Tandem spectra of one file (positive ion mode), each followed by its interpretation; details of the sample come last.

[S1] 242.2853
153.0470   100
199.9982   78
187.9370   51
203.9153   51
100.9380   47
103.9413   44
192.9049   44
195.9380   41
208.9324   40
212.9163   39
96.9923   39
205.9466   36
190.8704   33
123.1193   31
Ion formula probably C16H36N+. A better scan would help confirm this. Much of the strong signal is not assigned to this ion. Retention time: 6.4 min.

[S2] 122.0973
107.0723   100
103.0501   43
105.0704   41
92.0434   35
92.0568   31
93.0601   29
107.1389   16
The ion is C8H12N+. Much of the strong signal is not assigned to this ion. Retention time: 6.6 min.

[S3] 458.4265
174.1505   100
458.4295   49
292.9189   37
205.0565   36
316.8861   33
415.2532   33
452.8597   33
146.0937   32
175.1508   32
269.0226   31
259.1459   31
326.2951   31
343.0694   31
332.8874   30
Ion formula probably C27H56NO4+. A better scan would help confirm this. Much of the strong signal is not assigned to this ion. Retention time: 7.4 min.

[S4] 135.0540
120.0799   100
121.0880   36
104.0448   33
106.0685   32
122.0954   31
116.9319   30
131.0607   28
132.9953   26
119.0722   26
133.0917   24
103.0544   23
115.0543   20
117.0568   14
Unknown. Retention time: 7.5 min.

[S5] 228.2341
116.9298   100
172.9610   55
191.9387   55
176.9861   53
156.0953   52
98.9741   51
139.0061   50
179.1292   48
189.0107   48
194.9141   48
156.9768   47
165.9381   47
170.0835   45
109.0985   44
Ion formula probably C14H30NO+. Much of the strong signal is not assigned to this ion. Retention time: 7.7 min.

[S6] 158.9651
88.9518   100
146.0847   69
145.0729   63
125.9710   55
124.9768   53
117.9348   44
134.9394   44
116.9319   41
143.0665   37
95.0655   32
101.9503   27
Reads as inorganic or metal-containing ion. Confidence 0.65. Retention time: 8.0 min.

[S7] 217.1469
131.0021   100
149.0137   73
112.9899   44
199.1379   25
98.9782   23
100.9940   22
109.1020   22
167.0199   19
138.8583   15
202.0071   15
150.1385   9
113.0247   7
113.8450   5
No confident match or formula. Retention time: 8.4 min.

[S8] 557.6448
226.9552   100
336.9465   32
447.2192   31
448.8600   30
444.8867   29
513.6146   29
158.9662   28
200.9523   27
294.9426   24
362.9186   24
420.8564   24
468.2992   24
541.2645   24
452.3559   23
Reads as inorganic or metal-containing ion. Confidence 0.65. Retention time: 9.5 min.

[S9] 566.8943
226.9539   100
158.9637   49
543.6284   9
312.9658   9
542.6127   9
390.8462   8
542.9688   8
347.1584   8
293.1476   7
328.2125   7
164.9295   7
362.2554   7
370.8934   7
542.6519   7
Reads as inorganic or metal-containing ion. Confidence 0.65. Retention time: 9.8 min.

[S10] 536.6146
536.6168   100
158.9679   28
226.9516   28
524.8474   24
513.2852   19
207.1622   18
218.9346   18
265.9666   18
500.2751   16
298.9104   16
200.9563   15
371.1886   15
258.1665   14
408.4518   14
Reads as inorganic or metal-containing ion. Confidence 0.65. Retention time: 10.2 min.

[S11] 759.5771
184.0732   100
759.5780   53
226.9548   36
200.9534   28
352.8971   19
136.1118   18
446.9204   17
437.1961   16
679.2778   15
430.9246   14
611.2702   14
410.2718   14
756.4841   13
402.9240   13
The ion is C42H81NO8P+. What was isolated is the M+1 isotope of that ion. Retention time: 10.3 min.

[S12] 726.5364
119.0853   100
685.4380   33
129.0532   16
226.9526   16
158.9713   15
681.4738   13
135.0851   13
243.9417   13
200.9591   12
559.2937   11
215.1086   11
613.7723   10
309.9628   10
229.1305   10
Neutral losses: C2H7N to 681.4738. Retention time: 10.3 min.

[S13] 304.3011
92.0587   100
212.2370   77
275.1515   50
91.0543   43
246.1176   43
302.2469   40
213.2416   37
Tentatively Benzododecinium, CCCCCCCCCCCC[N+](C)(C)Cc1ccccc1 or a related isomer (C21H38N, [M]+). Much of the strong signal is not assigned to this ion. Retention time: 10.7 min.

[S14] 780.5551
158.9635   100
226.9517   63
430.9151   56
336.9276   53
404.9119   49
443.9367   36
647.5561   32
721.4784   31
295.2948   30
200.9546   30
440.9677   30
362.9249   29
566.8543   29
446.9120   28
Neutral losses: C3H9N to 721.4784. Retention time: 11.7 min.

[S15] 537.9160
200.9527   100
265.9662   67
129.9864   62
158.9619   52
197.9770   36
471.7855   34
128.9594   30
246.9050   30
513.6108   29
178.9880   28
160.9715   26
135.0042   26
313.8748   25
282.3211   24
Reads as inorganic or metal-containing ion. Confidence 0.65. Retention time: 12.4 min.

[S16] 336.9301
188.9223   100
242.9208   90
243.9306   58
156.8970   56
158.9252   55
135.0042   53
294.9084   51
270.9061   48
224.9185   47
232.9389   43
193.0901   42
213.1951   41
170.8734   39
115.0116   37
Reads as inorganic or metal-containing ion. Confidence 0.65. Retention time: 13.2 min.

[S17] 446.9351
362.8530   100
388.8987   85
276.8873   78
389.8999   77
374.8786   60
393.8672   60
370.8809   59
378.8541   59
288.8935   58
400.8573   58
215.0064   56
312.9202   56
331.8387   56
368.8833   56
Reads as inorganic or metal-containing ion. Confidence 0.65. Retention time: 13.8 min.

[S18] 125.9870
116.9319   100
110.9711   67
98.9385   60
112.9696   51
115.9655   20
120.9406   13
Reads as inorganic or metal-containing ion. Confidence 0.65. Retention time: 13.8 min.

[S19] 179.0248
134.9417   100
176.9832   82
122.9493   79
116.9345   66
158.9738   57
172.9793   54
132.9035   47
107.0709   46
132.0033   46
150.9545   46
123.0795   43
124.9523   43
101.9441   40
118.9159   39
Reads as inorganic or metal-containing ion. Confidence 0.65. Retention time: 14.0 min.

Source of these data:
Species: Homo sapiens
Mass spectrometer: maXis
Preparation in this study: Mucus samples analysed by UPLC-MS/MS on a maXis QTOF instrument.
Material: sinus mucus
Title: CF sinusitis samples
